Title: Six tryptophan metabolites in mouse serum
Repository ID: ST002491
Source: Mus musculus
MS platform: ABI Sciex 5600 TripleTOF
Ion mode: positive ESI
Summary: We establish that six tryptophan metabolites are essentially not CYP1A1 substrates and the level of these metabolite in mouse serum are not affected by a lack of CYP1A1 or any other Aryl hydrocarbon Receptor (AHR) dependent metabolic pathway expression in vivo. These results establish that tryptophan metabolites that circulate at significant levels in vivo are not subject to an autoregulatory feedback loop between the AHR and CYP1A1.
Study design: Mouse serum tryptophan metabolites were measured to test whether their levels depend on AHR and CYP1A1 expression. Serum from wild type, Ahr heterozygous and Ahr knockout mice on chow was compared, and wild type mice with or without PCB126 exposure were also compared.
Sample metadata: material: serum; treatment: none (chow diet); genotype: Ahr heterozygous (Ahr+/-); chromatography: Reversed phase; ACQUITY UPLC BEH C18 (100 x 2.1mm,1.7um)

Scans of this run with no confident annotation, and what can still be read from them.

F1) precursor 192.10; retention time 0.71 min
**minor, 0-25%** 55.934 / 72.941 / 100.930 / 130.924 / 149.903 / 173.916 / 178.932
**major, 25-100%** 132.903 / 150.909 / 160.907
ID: Reads as inorganic or metal-containing ion.

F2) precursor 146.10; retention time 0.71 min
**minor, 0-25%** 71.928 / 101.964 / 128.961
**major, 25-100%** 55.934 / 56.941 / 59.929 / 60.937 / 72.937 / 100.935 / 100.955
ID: Reads as inorganic or metal-containing ion.

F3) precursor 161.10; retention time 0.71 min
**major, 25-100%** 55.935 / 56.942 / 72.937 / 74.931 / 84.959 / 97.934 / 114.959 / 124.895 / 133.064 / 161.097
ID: Reads as inorganic or metal-containing ion. This scan alone may not settle the call.

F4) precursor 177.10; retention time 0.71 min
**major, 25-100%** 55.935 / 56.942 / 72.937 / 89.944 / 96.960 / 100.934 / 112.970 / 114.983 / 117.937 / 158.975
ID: Reads as inorganic or metal-containing ion.

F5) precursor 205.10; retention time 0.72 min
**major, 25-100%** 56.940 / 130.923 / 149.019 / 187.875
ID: Reads as inorganic or metal-containing ion. This scan alone may not settle the call.

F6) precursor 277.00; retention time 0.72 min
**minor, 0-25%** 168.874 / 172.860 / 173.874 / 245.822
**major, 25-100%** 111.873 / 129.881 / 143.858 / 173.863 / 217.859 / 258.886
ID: Reads as inorganic or metal-containing ion. This scan alone may not settle the call.

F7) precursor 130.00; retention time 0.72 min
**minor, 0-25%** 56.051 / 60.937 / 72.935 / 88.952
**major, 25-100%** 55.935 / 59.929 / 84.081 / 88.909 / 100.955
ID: Reads as inorganic or metal-containing ion.

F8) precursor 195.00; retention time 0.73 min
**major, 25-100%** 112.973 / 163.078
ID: Reads as inorganic or metal-containing ion. This scan alone may not settle the call.

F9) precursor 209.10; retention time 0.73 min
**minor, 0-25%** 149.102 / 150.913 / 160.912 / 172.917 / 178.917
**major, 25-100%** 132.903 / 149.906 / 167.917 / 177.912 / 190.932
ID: Reads as inorganic or metal-containing ion.

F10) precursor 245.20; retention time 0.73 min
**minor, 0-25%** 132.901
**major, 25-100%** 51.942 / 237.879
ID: Reads as inorganic or metal-containing ion. This scan alone may not settle the call.

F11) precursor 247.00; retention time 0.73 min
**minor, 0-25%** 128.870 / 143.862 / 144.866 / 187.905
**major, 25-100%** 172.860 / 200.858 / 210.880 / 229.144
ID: Reads as inorganic or metal-containing ion. This scan alone may not settle the call.

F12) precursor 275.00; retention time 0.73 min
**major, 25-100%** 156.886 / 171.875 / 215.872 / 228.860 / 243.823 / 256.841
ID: Reads as inorganic or metal-containing ion. This scan alone may not settle the call.

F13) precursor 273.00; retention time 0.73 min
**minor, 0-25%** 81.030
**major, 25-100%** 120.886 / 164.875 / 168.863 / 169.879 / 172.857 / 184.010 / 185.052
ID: Reads as inorganic or metal-containing ion. This scan alone may not settle the call.

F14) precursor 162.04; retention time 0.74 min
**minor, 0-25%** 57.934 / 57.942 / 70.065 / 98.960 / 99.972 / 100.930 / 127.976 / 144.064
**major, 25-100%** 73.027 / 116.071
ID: Formula: undetermined. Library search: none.

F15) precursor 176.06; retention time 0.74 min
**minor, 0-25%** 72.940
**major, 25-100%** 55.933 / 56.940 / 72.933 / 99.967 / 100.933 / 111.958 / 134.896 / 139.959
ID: Reads as inorganic or metal-containing ion. This scan alone may not settle the call.
